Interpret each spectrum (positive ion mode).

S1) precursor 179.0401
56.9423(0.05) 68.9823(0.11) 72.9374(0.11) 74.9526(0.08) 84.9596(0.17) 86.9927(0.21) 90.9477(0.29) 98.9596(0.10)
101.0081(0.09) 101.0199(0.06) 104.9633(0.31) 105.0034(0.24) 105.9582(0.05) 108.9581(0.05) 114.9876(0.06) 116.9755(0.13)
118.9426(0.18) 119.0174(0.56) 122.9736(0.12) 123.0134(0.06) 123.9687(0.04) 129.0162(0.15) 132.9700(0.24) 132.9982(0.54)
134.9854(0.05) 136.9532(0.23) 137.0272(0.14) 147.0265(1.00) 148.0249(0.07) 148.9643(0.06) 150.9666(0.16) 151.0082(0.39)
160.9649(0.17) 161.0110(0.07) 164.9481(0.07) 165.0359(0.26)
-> Mass differences fit C2H4 to 151.0082, C2H6O to 132.9982. Retention time: 0.5 min.

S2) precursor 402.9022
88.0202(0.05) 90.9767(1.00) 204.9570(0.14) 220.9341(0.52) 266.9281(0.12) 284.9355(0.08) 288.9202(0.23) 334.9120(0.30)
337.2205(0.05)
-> Reads as inorganic or metal-containing ion. Retention time: 0.5 min.

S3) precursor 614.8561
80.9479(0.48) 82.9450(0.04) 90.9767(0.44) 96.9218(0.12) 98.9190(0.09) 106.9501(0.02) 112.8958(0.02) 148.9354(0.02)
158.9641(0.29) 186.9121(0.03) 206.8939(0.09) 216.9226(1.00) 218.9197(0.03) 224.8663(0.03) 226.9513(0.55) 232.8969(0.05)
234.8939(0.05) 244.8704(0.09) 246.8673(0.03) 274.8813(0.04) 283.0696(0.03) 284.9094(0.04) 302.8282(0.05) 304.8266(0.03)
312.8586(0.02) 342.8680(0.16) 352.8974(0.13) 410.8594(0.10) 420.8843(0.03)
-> Reads as inorganic or metal-containing ion. Retention time: 0.6 min.

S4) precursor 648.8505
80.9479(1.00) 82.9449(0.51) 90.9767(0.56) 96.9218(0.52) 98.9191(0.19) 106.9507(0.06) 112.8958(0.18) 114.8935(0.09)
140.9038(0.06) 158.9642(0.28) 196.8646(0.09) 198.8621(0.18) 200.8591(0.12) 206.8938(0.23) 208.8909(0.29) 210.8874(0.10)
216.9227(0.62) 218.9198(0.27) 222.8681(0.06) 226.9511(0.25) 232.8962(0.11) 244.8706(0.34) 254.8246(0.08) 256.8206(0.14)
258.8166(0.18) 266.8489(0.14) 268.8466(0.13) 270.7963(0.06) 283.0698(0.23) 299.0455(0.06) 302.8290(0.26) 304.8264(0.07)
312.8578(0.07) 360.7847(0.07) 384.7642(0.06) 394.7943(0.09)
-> Reads as inorganic or metal-containing ion. Retention time: 0.6 min.

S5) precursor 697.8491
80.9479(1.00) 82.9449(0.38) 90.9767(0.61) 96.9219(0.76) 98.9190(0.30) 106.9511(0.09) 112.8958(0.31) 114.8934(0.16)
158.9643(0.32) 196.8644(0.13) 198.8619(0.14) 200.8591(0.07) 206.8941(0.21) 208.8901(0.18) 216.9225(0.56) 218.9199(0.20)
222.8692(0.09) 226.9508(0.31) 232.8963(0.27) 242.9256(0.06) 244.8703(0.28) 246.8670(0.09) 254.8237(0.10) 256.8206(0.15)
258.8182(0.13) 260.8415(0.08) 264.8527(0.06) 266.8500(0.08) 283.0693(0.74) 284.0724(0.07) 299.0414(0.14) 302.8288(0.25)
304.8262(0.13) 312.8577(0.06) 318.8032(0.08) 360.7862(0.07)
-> Reads as inorganic or metal-containing ion. Retention time: 0.6 min.

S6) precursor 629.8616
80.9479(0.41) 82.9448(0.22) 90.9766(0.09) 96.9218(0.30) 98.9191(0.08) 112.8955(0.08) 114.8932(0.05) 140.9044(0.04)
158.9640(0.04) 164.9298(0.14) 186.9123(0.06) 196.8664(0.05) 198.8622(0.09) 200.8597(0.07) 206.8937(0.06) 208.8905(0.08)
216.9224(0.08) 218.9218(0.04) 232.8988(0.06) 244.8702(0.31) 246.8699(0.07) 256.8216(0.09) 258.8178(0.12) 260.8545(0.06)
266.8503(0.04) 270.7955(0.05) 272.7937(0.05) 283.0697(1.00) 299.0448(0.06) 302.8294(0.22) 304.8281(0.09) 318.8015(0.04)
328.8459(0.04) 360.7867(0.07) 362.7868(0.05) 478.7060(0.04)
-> Reads as inorganic or metal-containing ion. Retention time: 0.6 min.

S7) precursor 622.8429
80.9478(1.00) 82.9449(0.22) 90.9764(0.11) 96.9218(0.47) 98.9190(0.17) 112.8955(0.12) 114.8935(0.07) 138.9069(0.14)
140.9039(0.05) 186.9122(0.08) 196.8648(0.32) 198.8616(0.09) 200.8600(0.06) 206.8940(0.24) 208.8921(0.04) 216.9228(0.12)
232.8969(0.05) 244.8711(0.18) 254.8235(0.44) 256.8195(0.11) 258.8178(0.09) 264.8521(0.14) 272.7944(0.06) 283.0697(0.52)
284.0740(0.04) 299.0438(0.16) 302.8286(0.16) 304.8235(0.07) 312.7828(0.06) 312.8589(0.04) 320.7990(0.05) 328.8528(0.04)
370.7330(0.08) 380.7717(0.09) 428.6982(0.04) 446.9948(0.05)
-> Reads as inorganic or metal-containing ion. Retention time: 0.6 min.

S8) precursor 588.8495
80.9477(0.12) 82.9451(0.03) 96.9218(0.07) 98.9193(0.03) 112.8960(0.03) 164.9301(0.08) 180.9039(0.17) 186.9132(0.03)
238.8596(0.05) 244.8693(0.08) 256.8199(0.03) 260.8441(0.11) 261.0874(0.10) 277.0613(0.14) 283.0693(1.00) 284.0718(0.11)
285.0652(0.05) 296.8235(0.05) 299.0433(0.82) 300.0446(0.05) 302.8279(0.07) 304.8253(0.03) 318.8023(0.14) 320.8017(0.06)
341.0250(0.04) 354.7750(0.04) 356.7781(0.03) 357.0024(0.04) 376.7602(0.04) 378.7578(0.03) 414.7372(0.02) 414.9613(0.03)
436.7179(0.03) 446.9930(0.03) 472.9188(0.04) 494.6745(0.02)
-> Reads as inorganic or metal-containing ion. Retention time: 0.6 min.

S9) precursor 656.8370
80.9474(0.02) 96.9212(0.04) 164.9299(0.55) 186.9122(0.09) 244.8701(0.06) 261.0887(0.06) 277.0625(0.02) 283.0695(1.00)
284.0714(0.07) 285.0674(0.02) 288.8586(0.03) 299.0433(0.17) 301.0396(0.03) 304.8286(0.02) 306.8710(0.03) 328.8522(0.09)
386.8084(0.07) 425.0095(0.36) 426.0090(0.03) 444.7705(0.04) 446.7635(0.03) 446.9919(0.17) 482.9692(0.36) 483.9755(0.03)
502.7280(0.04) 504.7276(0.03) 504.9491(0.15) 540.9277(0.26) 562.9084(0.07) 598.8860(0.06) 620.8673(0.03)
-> Reads as inorganic or metal-containing ion. Retention time: 0.6 min.

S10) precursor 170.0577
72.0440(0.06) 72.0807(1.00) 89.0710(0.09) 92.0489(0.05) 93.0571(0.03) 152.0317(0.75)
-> Likely formula C4H12NO4P ([M+H]+, ion C4H13NO4P+). Likely class: Organic phosphoric acids and derivatives. Retention time: 0.6 min.
Structure candidates for C4H12NO4P [M+H]+, most likely first: Demanyl phosphate, CN(C)CCOP(=O)(O)O (0.36); 2-(ethylamino)ethyl dihydrogen phosphate, CCNCCOP(=O)(O)O (0.16); 3-aminobutan-2-yl dihydrogen phosphate, CC(N)C(C)OP(=O)(O)O (0.04); none of these (0.44)
Peak formulas, by exact mass: 72.0440 = C3H6NO+; 72.0807 = C4H10N+

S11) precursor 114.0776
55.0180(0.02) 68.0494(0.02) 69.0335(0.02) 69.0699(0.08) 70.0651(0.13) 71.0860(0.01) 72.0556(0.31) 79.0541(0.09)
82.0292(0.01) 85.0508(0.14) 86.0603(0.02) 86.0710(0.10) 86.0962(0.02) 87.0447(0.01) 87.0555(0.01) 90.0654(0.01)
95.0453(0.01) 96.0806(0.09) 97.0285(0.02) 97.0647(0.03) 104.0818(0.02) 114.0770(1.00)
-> Likely formula C3H7N5 ([M+H]+, ion C3H8N5+). Retention time: 0.7 min.

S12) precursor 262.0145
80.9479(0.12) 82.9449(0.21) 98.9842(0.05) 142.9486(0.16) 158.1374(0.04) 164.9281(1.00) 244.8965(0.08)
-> Reads as inorganic or metal-containing ion. Retention time: 0.7 min.

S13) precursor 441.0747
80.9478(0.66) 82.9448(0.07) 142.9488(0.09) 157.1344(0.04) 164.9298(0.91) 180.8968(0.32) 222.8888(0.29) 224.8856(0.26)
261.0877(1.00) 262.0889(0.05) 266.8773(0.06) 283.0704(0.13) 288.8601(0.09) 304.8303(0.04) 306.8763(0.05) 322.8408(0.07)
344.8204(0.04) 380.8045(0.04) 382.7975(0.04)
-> Reads as inorganic or metal-containing ion. Retention time: 0.7 min.

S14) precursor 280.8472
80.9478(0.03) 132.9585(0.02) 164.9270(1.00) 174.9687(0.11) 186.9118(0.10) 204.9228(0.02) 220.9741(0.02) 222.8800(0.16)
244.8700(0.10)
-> Reads as inorganic or metal-containing ion. Retention time: 0.7 min.

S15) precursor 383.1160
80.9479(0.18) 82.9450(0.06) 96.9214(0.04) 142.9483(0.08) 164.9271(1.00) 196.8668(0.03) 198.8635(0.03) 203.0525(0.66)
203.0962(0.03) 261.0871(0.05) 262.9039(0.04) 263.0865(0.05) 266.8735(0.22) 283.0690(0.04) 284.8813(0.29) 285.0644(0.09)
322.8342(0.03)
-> Ion formula probably C12H24NaO12+. Another ion of the same compound would help confirm this. Much of the strong signal is not assigned to this ion. Retention time: 0.7 min.

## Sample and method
Species: Mus musculus
Acquired on: Q Exactive HF
Sample: material: pancreatic islets
Dataset: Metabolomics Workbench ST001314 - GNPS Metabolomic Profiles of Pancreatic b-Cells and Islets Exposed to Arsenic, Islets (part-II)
